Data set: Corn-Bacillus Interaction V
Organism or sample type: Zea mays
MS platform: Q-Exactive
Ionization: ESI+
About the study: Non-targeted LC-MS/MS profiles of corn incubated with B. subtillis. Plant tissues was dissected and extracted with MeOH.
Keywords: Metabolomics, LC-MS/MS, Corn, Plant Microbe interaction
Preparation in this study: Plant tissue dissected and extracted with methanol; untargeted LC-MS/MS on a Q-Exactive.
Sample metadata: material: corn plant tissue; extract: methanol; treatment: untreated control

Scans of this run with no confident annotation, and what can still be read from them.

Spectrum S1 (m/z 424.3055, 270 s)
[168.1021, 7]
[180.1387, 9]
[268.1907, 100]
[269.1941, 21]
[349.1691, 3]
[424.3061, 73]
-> Tentative formulas, best first: C24H42NO5+ 0.41.

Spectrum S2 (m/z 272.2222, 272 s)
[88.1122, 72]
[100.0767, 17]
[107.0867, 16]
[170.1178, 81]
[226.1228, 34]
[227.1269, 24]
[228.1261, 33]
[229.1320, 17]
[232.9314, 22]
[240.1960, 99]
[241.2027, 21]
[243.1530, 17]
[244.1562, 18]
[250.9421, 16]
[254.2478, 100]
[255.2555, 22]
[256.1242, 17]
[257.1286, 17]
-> Likely formula C15H29NO3 ([M+H]+, ion C15H30NO3+).

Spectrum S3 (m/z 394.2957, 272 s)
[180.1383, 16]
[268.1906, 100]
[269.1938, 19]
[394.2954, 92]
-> Tentative composition C23H40NO4+. This scan alone may not settle the call. Confidence 0.79.
Annotated peaks: 394.2954: C23H40NO4+ precursor | 268.1906: C15H26NO3+ | 180.1383: C11H18NO+
